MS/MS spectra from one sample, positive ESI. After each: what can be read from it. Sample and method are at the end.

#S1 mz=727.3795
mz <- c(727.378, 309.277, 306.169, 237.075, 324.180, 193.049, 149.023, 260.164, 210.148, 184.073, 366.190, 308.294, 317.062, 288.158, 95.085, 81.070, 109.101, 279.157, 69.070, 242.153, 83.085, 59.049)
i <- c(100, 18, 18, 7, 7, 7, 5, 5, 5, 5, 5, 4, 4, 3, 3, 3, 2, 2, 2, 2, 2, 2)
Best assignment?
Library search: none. Formula: undetermined. Fragments with one fitting formula: 109.101 C8H13+, 95.085 C7H11+, 83.085 C6H11+, 81.070 C6H9+, 69.070 C5H9+, 59.049 C3H7O+. Elutes at 9.1 min.

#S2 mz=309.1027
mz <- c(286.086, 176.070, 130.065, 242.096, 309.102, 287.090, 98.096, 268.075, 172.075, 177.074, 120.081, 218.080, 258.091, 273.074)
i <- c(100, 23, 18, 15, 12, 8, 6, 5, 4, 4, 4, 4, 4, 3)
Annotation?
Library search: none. Formula: undetermined. Fragments with one fitting formula: 130.065 C9H8N+, 98.096 C6H12N+. Possible markers: 130.065 (indole methylene). Elutes at 2.8 min.

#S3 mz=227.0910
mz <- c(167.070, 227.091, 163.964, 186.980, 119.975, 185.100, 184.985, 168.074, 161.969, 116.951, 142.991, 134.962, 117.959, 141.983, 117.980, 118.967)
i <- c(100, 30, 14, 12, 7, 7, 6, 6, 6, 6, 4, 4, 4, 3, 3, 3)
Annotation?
Ion C11H15O5+, likely [M+H]+ of C11H14O5; structure open. Elutes at 9.0 min.
Peaks:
  167.070 C9H11O3+ loss of C2H4O2
  227.091 C11H15O5+ (precursor)

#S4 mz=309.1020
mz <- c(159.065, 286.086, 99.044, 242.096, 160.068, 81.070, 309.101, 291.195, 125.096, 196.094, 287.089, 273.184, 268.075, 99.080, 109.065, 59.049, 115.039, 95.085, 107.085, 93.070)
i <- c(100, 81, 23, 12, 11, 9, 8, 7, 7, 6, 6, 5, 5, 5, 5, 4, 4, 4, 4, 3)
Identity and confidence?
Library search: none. Formula: undetermined. Fragments with one fitting formula: 125.096 C8H13O+, 99.044 C5H7O2+, 81.070 C6H9+. Elutes at 3.8 min.

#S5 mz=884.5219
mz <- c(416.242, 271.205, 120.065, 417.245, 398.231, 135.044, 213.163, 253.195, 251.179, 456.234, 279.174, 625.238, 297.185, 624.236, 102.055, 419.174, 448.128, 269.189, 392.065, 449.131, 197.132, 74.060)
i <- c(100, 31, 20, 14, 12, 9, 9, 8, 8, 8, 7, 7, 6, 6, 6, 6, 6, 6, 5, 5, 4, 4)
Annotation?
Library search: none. Formula: undetermined. Fragments with one fitting formula: 120.065 C4H10NO3+, 102.055 C4H8NO2+. Elutes at 5.4 min.

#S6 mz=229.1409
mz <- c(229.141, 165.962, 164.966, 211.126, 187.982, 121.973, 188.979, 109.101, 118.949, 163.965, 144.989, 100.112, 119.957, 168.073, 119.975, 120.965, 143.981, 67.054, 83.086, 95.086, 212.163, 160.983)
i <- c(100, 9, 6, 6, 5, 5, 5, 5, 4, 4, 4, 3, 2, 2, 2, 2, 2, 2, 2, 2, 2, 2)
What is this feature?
Best ion formula, uncertain: C10H22NaO4+. May be an in-source fragment. Elutes at 12.0 min.

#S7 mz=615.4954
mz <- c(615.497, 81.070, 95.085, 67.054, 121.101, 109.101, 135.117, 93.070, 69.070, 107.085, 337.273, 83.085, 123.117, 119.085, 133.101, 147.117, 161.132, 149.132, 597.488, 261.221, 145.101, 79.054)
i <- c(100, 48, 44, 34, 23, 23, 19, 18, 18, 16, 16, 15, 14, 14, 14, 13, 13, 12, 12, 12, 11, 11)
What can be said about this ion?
Ion C39H67O5+, likely [M+H]+ of C39H66O5; structure open. Elutes at 8.0 min.
Peaks:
  67.054 C5H7+
  69.070 C5H9+
  79.054 C6H7+
  81.070 C6H9+
  83.085 C6H11+
  93.070 C7H9+
  95.085 C7H11+
  107.085 C8H11+
  109.101 C8H13+
  119.085 C9H11+
  123.117 C9H15+
  133.101 C10H13+
  135.117 C10H15+
  145.101 C11H13+
  147.117 C11H15+
  149.132 C11H17+
  161.132 C12H17+
  261.221 C18H29O+
  337.273 C21H37O3+
  597.488 C39H65O4+ loss of H2O
  615.497 C39H67O5+ (precursor)

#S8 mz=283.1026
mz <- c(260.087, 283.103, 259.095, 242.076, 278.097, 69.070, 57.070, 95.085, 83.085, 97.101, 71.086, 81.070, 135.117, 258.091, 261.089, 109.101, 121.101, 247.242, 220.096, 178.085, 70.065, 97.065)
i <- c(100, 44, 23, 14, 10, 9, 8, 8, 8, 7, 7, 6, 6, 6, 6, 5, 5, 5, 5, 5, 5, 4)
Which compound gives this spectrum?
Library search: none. Formula: undetermined. Fragments with one fitting formula: 83.085 C6H11+, 81.070 C6H9+, 71.086 C5H11+, 69.070 C5H9+, 57.070 C4H9+. Elutes at 2.8 min.

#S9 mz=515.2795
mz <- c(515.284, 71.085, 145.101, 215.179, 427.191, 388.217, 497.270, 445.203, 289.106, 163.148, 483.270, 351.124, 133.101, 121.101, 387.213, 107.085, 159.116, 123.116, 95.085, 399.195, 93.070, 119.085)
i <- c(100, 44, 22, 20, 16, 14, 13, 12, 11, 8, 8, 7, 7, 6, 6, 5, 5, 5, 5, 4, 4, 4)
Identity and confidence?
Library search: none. Formula: undetermined. Neutral losses: H2O to 497.270. Fragments with one fitting formula: 163.148 C12H19+, 159.116 C12H15+, 145.101 C11H13+, 133.101 C10H13+, 123.116 C9H15+, 119.085 C9H11+, 107.085 C8H11+, 95.085 C7H11+, 93.070 C7H9+, 71.085 C5H11+. Elutes at 4.7 min.

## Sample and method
Organism: Alternaria
Mass spectrometer: Q Exactive
Sample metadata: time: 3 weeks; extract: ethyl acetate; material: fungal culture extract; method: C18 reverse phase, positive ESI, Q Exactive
Project: Chemical and Genetic Fungal Diversity
